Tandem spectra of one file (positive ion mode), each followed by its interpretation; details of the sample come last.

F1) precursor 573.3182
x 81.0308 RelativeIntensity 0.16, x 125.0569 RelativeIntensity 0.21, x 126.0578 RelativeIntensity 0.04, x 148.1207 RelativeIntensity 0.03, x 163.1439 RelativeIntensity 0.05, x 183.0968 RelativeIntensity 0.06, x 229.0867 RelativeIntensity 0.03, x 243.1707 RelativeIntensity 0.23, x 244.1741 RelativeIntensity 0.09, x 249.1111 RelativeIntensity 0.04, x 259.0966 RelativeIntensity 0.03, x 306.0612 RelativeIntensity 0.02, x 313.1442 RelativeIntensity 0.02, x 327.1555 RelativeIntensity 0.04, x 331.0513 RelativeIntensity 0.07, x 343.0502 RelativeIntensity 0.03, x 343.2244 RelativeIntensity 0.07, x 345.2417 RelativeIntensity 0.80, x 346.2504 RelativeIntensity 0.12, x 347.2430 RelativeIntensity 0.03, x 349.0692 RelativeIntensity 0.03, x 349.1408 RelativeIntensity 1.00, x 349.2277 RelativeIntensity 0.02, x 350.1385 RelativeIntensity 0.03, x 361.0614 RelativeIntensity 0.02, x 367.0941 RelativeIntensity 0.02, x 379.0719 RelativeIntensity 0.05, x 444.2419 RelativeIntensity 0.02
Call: Best ion formula, uncertain: C34H46NaO6+. (p = 0.57). Elutes at 4.2 min.

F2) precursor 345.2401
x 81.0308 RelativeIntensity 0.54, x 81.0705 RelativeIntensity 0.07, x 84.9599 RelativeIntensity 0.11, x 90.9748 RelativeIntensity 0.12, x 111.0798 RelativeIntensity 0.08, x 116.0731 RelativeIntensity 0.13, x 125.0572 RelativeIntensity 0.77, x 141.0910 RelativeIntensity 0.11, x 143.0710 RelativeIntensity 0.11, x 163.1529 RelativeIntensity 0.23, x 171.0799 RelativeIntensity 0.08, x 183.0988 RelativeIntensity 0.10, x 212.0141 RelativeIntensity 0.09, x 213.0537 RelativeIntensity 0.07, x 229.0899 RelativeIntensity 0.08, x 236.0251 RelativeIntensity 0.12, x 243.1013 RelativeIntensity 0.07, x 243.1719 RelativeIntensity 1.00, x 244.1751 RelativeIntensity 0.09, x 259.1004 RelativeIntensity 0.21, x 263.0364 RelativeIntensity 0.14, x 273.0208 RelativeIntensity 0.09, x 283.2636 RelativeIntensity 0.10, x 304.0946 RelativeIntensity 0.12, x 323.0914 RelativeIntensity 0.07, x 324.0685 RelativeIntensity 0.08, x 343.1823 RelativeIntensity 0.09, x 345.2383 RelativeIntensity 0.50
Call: Best ion formula, uncertain: C20H34NaO3+. (p = 0.81). Elutes at 4.3 min.

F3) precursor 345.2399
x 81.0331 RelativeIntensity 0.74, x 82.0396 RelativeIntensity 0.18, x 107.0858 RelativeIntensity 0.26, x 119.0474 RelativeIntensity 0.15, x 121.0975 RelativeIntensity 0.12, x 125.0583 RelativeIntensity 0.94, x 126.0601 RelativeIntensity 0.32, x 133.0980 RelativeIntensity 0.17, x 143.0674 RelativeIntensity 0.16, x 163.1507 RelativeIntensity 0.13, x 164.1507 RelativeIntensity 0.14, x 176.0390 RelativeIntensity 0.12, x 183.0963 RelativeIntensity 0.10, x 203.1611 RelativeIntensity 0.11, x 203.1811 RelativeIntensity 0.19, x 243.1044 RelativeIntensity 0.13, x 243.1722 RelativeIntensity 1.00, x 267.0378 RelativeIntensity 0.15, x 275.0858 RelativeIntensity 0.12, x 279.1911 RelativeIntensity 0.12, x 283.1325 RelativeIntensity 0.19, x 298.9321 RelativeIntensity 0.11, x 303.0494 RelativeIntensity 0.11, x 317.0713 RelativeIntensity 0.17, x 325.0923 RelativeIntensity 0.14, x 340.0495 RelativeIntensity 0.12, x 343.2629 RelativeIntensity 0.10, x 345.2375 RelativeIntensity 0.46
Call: Best ion formula, uncertain: C20H34NaO3+. Elutes at 4.3 min.

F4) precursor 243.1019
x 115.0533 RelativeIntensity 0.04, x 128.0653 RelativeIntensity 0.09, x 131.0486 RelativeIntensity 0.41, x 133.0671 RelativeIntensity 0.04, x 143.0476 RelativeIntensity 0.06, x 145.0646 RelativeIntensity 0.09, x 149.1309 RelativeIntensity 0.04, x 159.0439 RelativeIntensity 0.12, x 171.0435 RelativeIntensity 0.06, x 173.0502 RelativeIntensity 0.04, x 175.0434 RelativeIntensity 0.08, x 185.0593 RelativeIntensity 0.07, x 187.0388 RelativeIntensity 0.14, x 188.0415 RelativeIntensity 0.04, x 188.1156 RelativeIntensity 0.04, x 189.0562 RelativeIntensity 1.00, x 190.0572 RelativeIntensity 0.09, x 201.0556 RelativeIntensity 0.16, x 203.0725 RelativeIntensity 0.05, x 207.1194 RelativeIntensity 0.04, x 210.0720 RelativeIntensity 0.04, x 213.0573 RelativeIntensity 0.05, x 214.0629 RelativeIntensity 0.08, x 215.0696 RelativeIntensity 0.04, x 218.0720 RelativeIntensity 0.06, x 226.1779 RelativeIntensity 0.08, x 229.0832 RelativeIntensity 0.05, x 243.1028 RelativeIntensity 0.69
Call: Neutral losses: C3H6 to 201.0556, C4H8 to 187.0388. The ion is C15H15O3+. This scan alone may not settle the call. Elutes at 4.3 min.

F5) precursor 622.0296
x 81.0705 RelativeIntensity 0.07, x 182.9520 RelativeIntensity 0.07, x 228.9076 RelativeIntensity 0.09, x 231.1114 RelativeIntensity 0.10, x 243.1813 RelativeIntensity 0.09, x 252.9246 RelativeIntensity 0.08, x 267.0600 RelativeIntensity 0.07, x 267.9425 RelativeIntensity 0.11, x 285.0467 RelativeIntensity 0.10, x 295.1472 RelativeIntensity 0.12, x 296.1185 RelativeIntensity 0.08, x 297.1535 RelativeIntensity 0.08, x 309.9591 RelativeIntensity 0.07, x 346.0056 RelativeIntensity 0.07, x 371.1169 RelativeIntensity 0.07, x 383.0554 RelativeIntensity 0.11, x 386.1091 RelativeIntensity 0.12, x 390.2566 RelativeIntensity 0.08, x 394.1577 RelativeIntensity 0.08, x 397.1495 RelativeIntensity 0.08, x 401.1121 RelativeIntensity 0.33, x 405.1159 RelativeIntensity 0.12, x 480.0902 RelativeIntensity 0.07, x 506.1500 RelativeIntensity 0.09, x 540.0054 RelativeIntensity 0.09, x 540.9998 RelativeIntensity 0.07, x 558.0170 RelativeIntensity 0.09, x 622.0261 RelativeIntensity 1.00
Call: Low-mass fragments fit 81.0705 C6H9+. Elutes at 4.3 min.

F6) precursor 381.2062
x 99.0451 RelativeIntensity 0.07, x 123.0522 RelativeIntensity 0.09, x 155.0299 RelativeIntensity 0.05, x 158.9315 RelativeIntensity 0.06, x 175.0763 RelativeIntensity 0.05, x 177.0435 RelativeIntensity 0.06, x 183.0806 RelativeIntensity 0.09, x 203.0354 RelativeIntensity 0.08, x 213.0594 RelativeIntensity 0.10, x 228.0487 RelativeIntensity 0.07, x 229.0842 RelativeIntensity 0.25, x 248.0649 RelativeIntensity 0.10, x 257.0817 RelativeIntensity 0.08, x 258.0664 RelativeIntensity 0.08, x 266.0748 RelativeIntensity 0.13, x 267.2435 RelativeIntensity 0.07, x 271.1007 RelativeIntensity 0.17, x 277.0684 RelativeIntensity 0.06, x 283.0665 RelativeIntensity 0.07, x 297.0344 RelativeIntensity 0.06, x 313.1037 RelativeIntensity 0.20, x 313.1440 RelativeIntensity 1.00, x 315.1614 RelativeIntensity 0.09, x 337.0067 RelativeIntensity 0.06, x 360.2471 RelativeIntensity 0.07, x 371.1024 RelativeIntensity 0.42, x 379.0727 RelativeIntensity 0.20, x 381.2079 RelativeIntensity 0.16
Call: Neutral losses: C5H8 to 313.1440. Best ion formula, uncertain: C24H29O4+. Elutes at 4.3 min.

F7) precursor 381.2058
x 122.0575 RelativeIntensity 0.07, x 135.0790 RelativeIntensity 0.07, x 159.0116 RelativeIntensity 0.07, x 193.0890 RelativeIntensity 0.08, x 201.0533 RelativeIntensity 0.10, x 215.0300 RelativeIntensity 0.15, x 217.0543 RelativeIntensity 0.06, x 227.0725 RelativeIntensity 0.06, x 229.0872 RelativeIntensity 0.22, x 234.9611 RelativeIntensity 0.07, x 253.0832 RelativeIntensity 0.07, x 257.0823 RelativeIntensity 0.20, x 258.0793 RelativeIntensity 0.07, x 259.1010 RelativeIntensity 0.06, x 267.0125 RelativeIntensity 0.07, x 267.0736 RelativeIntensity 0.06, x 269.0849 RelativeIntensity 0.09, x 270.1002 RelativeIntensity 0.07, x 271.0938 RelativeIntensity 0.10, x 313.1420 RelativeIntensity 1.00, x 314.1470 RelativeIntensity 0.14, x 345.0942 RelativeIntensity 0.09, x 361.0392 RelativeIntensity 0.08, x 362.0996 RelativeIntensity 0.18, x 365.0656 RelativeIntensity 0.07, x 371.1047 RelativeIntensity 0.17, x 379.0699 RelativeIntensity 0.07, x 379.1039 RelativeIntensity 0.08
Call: Neutral losses: C5H8 to 313.1420. Best ion formula, uncertain: C24H29O4+. This scan alone may not settle the call. Elutes at 4.3 min.

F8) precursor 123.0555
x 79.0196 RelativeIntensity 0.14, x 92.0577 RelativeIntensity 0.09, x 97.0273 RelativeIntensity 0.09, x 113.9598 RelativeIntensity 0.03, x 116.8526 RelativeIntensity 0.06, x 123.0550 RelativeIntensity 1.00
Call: Best ion formula, uncertain: C6H7N2O+. This scan alone may not settle the call. Elutes at 4.3 min.

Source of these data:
Instrument: maXis 4G
Study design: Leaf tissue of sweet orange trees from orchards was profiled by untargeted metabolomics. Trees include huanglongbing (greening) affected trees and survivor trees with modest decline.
Run type: blank
Method: maXis 4G LC-MS
Dataset: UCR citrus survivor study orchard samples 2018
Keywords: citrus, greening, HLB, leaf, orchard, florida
